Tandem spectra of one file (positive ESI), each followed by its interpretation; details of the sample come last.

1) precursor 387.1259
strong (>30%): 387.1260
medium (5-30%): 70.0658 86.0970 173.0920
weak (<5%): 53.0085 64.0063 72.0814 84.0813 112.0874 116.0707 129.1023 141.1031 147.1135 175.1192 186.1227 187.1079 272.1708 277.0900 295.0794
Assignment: Low-mass fragments fit 173.0920 C7H13N2O3+, 147.1135 C6H15N2O2+, 129.1023 C6H13N2O+, 116.0707 C5H10NO2+, 86.0970 C5H12N+, 84.0813 C5H10N+, 72.0814 C4H10N+, 70.0658 C4H8N+. Often a marker: 86.0970 (leucine or isoleucine immonium), 84.0813 (lysine or pipecolate immonium), 70.0658 (proline immonium); isomers are possible. Ranked ion formulas (unconfirmed): C13H19N6O8+ (score 0.24, explains 83%). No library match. Retention 0.5 min.

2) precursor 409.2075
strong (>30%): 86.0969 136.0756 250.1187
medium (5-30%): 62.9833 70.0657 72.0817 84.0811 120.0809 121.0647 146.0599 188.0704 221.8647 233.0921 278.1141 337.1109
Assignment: [M+H]+ of C19H28N4O6; a weak lead is Asn-Tyr-Ile, CCC(C)C(NC(=O)C(Cc1ccc(O)cc1)NC(=O)C(N)CC(N)=O)C(=O)O or something close to it. Class: Polypeptides. Retention 2.4 min.
Annotated peaks: 70.0657: C4H8N+; 72.0817: C4H10N+; 84.0811: C5H10N+; 86.0969: C5H12N+; 120.0809: C8H10N+; 121.0647: C8H9O+; 136.0756: C8H10NO+; 146.0599: C9H8NO+; 188.0704: C11H10NO2+; 233.0921: C12H13N2O3+; 250.1187: C12H16N3O3+; 278.1141: C13H16N3O4+
Ranked candidates for C19H28N4O6 [M+H]+: Asn-Tyr-Leu, CC(C)CC(NC(=O)C(Cc1ccc(O)cc1)NC(=O)C(N)CC(N)=O)C(=O)O, p=0.07; Asn-Tyr-Ile, CCC(C)C(NC(=O)C(Cc1ccc(O)cc1)NC(=O)C(N)CC(N)=O)C(=O)O, p=0.04; something else, p=0.89

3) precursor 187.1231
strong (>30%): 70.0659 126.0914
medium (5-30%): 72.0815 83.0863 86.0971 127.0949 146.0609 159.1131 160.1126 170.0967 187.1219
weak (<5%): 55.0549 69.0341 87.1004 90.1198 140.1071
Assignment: Ion formula C12H15N2+; adduct and structure open. This scan alone may not settle the call. Retention 2.6 min.

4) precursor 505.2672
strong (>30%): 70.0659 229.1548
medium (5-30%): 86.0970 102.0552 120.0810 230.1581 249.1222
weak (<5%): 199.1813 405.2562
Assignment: Ion C25H37N4O7+, likely [M+H]+ of C25H36N4O7; structure open. Retention 3.0 min.
Annotated peaks: 70.0659: C4H8N+; 86.0970: C5H12N+; 102.0552: C4H8NO2+; 120.0810: C8H10N+; 199.1813: C11H23N2O+; 229.1548: C11H21N2O3+

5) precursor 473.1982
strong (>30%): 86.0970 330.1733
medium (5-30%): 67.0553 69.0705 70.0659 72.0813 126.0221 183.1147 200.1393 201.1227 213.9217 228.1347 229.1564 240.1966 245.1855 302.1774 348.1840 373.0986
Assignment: Low-mass fragments fit 86.0970 C5H12N+, 72.0813 C4H10N+, 69.0705 C5H9+. Often a marker: 86.0970 (leucine or isoleucine immonium); isomers are possible. No confident formula. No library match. Retention 3.3 min.

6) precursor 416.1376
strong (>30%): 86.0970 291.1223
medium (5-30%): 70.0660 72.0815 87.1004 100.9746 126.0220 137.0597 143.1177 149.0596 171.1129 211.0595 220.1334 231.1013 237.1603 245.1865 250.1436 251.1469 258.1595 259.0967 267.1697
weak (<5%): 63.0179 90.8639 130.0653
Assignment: Low-mass fragments fit 171.1129 C8H15N2O2+, 143.1177 C7H15N2O+, 86.0970 C5H12N+. Often a marker: 86.0970 (leucine or isoleucine immonium); isomers are possible. No confident formula. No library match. Retention 3.4 min.

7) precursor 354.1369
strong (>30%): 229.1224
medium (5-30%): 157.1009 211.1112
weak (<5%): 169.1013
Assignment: Best ion formula, uncertain: C17H24NO5S+. Retention 3.6 min.
Annotated peaks: 157.1009: C12H13+; 169.1013: C13H13+; 211.1112: C15H15O+; 229.1224: C15H17O2+

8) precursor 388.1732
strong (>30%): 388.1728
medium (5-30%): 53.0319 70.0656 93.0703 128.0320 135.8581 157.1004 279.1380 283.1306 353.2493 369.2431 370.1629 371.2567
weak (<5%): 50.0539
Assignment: Best ion formula, uncertain: C19H27NNaO6+. Retention 3.6 min.
Annotated peaks: 70.0656: C4H8N+; 93.0703: C7H9+; 128.0320: C3H7NNaO3+; 157.1004: C12H13+; 283.1306: C16H20NaO3+; 370.1629: C19H25NNaO5+ (H2O lost); 388.1728: C19H27NNaO6+ precursor

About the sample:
Sample origin: Rattus norvegicus
Acquired on: Q Exactive
Sleep: ad libitum
Treatment: prebiotic diet (GOS and polydextrose)
Method: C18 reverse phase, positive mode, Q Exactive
Latitude and longitude as deposited: 42.06 N, 87.67 W
Material: feces
Extract: methanol-water methanol-water (1:1)
Time: time point 4
Strain: Sprague Dawley
Title: ONR Primary - Stool and Plasma
MassIVE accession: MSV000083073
